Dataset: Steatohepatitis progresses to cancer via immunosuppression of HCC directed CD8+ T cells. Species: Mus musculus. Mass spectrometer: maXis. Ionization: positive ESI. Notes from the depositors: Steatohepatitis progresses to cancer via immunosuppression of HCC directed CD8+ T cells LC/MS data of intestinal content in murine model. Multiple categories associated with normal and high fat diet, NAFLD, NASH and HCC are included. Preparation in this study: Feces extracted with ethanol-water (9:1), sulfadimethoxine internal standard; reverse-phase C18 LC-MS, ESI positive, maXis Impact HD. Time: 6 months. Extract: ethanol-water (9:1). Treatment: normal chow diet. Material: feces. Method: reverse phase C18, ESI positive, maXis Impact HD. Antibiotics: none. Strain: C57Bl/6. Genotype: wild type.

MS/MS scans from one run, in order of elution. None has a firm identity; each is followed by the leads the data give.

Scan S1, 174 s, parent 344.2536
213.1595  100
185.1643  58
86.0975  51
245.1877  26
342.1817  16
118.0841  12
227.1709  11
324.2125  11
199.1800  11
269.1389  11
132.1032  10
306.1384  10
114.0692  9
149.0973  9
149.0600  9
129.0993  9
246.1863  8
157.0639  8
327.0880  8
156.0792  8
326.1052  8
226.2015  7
Ion formula probably C17H34N3O4+.
Possible structures for C17H33N3O4 [M+H]+ (probability): Val-Ile-Leu, CCC(C)C(NC(=O)C(N)C(C)C)C(=O)NC(CC(C)C)C(=O)O (0.05); Val-Ile-Ile, CCC(C)C(NC(=O)C(NC(=O)C(N)C(C)C)C(C)CC)C(=O)O (0.04); Val-Leu-Ile, CCC(C)C(NC(=O)C(CC(C)C)NC(=O)C(N)C(C)C)C(=O)O (0.04); something else (0.87)
Peak formulas, by exact mass: 149.0600 = C9H9O2+; 157.0639 = C11H9O+; 185.1643 = C10H21N2O+; 199.1800 = C11H23N2O+; 213.1595 = C11H21N2O2+; 245.1877 = C15H23N3+•; 246.1863 = C16H24NO+ (CH10N2O3 lost)

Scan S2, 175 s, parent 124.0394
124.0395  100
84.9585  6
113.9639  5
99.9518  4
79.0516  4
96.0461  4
Ion formula probably C6H6NO2+. This scan alone may not settle the call.

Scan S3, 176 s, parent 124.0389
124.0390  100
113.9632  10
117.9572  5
Ion formula C6H6NO2+; adduct and structure open. This scan alone may not settle the call.

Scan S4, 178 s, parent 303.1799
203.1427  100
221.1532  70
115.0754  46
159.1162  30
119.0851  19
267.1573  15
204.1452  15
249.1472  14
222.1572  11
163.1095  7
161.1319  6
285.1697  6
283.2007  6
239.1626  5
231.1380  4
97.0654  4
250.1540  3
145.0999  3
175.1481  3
Ion C15H27O6+, likely [M+H]+ of C15H26O6; structure open.
Peak formulas, by exact mass: 97.0654 = C6H9O+; 115.0754 = C6H11O2+; 119.0851 = C9H11+; 159.1162 = C12H15+; 161.1319 = C12H17+; 203.1427 = C14H19O+; 221.1532 = C14H21O2+ (CH6O4 lost); 231.1380 = C15H19O2+ (H8O4 lost); 239.1626 = C14H23O3+ (CH2O2 + H2O lost); 249.1472 = C15H21O3+ (3 H2O lost); 267.1573 = C15H23O4+ (2 H2O lost); 285.1697 = C15H25O5+ (H2O lost)

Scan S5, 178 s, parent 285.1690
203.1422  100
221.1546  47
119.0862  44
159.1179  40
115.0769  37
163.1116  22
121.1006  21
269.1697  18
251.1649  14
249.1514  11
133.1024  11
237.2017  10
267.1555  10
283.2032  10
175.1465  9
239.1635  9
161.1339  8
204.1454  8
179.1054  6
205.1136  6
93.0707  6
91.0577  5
Ion C15H25O5+, likely [M+H]+ of C15H24O5; structure open.
Peak formulas, by exact mass: 93.0707 = C7H9+; 119.0862 = C9H11+; 121.1006 = C9H13+; 163.1116 = C11H15O+; 179.1054 = C11H15O2+; 203.1422 = C14H19O+ (CH6O4 lost); 221.1546 = C14H21O2+ (CH2O2 + H2O lost); 239.1635 = C14H23O3+ (CH2O2 lost)

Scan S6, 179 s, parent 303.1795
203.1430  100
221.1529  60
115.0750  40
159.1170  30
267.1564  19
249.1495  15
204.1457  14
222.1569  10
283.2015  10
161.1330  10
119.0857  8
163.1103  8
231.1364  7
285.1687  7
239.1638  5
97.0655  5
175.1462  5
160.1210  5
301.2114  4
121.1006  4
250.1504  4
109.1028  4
Ion C15H27O6+, likely [M+H]+ of C15H26O6; structure open.
Peak formulas, by exact mass: 97.0655 = C6H9O+; 115.0750 = C6H11O2+; 119.0857 = C9H11+; 121.1006 = C9H13+; 159.1170 = C12H15+; 161.1330 = C12H17+; 203.1430 = C14H19O+; 221.1529 = C14H21O2+ (CH6O4 lost); 231.1364 = C15H19O2+ (H8O4 lost); 239.1638 = C14H23O3+ (CH2O2 + H2O lost); 249.1495 = C15H21O3+ (3 H2O lost); 285.1687 = C15H25O5+ (H2O lost)

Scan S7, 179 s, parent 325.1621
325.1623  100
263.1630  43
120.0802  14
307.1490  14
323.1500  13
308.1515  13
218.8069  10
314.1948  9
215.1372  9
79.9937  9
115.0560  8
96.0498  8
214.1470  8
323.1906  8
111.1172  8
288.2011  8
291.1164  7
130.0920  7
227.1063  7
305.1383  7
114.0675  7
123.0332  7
By mass alone: 120.0802 C8H10N+, 111.1172 C8H15+. No formula scored well. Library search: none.

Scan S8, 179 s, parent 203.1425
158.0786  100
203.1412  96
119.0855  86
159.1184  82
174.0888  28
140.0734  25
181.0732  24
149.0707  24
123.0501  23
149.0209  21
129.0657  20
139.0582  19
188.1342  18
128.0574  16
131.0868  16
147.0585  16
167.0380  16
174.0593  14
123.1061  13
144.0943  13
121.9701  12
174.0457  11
By mass alone: 119.0855 C9H11+. No formula scored well. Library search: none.

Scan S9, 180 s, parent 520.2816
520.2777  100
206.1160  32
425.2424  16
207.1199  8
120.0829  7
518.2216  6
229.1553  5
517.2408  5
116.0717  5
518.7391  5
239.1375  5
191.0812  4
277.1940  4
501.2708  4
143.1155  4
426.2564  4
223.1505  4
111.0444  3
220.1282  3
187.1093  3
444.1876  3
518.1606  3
By mass alone: 111.0444 C6H7O2+. No formula scored well. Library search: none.

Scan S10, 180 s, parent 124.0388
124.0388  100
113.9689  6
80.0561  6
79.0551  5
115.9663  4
Ion formula probably C6H6NO2+.

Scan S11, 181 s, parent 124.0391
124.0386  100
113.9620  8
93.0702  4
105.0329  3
Ion formula probably C6H6NO2+.

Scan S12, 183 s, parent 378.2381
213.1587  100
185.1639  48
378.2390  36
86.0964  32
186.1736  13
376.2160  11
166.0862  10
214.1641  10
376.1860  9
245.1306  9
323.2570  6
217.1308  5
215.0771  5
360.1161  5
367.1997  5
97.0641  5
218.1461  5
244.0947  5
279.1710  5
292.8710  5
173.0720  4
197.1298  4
Ion C20H32N3O4+, likely [M+H]+ of C20H31N3O4; structure open.
Possible structures for C20H31N3O4 [M+H]+ (probability): Val-Ile-Phe, CCC(C)C(NC(=O)C(N)C(C)C)C(=O)NC(Cc1ccccc1)C(=O)O (0.14); Ile-Val-Phe, CCC(C)C(N)C(=O)NC(C(=O)NC(Cc1ccccc1)C(=O)O)C(C)C (0.12); Leu-Val-Phe, CC(C)CC(N)C(=O)NC(C(=O)NC(Cc1ccccc1)C(=O)O)C(C)C (0.11); Val-Leu-Phe, CC(C)CC(NC(=O)C(N)C(C)C)C(=O)NC(Cc1ccccc1)C(=O)O (0.07); something else (0.56)
Peak formulas, by exact mass: 86.0964 = C5H12N+; 97.0641 = C6H9O+; 166.0862 = C9H12NO2+; 185.1639 = C10H21N2O+; 213.1587 = C11H21N2O2+; 279.1710 = C15H23N2O3+ (C5H9NO lost); 378.2390 = precursor

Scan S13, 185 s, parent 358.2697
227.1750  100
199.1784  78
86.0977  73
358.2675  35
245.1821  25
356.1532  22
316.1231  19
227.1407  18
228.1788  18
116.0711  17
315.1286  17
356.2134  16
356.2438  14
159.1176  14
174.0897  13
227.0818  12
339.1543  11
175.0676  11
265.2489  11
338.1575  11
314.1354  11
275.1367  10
Ion formula C18H36N3O4+; adduct and structure open.

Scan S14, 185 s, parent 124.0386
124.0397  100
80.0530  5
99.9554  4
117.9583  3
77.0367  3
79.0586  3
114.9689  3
Ion formula probably C6H6NO2+.

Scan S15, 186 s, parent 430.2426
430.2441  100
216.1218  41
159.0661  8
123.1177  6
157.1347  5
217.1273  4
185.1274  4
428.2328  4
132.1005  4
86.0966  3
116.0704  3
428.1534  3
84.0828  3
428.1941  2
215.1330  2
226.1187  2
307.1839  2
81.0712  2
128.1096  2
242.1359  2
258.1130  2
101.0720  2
Ion formula probably C21H36NO8+.
Peak formulas, by exact mass: 86.0966 = C5H12N+; 116.0704 = C5H10NO2+; 123.1177 = C9H15+; 159.0661 = C7H11O4+; 216.1218 = C10H18NO4+; 430.2441 = precursor

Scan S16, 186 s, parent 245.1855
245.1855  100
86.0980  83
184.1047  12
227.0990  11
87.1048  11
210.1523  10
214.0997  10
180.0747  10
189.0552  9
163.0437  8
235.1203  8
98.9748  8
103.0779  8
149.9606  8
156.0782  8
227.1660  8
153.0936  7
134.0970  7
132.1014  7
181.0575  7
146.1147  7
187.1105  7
Ion formula probably C12H25N2O3+.

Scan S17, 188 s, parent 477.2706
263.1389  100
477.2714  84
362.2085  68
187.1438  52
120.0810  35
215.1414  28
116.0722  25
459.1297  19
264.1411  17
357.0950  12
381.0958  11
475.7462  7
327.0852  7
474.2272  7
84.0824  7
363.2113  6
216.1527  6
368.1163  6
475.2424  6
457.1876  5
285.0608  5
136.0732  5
Ion formula probably C24H37N4O6+. This scan alone may not settle the call.
Peak formulas, by exact mass: 120.0810 = C8H10N+; 187.1438 = C9H19N2O2+; 215.1414 = C13H17N3+•; 263.1389 = C14H19N2O3+; 477.2714 = precursor

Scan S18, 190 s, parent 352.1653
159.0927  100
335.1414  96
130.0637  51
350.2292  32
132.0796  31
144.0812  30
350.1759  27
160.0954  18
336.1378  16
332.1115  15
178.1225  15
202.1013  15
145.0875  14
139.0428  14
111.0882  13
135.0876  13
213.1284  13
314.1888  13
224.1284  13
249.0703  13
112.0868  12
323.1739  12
By mass alone: 144.0812 C10H10N+. No formula scored well. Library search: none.

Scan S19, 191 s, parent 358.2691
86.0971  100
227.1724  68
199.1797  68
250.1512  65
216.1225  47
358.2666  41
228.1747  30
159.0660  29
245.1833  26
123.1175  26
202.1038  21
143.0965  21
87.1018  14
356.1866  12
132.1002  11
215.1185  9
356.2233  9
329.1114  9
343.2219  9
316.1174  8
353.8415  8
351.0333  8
Ion formula probably C18H36N3O4+. This scan alone may not settle the call.
Possible structures for C18H35N3O4 [M+H]+ (probability): Leu-leu-leu, CC(C)CC(N)C(=O)NC(CC(C)C)C(=O)NC(CC(C)C)C(=O)O (0.14); Ile-Ile-Ile, CCC(C)C(N)C(=O)NC(C(=O)NC(C(=O)O)C(C)CC)C(C)CC (0.07); Leu-Ile-Leu, CCC(C)C(NC(=O)C(N)CC(C)C)C(=O)NC(CC(C)C)C(=O)O (0.05); Ile-Leu-Leu, CCC(C)C(N)C(=O)NC(CC(C)C)C(=O)NC(CC(C)C)C(=O)O (0.05); Leu-Ile-Ile, CCC(C)C(NC(=O)C(NC(=O)C(N)CC(C)C)C(C)CC)C(=O)O (0.04); something else (0.65)
Peak formulas, by exact mass: 86.0971 = C5H12N+; 123.1175 = C9H15+; 159.0660 = C7H11O4+; 199.1797 = C11H23N2O+; 216.1225 = C10H18NO4+; 358.2666 = precursor

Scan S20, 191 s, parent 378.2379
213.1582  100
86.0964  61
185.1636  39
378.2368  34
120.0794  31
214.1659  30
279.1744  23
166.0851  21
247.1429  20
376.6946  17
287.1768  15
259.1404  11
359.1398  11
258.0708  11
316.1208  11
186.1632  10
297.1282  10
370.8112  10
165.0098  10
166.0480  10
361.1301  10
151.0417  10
Ion formula probably C20H32N3O4+.

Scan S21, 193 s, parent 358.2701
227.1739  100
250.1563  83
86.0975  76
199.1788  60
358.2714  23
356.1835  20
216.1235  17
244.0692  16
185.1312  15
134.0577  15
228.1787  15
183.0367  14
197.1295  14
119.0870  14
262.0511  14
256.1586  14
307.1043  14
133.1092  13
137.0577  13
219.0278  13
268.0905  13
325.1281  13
Ion formula C18H36N3O4+; adduct and structure open. This scan alone may not settle the call.

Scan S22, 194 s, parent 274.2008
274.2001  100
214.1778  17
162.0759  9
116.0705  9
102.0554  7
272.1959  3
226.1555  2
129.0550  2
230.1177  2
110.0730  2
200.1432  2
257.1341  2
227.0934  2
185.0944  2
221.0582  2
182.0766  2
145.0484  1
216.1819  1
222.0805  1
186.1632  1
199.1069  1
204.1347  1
Ion C14H28NO4+, likely [M+H]+ of C14H27NO4; structure open.
Possible structures for C14H27NO4 [M+H]+ (probability): 3-[2-carboxyethyl(2-ethylhexyl)amino]propanoic acid, CCCCC(CC)CN(CCC(=O)O)CCC(=O)O (0.38); 3-[2-carboxyethyl(octyl)amino]propanoic acid, CCCCCCCCN(CCC(=O)O)CCC(=O)O (0.15); something else (0.47)
Peak formulas, by exact mass: 102.0554 = C4H8NO2+; 116.0705 = C5H10NO2+; 129.0550 = C6H9O3+; 145.0484 = C6H9O4+; 162.0759 = C6H12NO4+
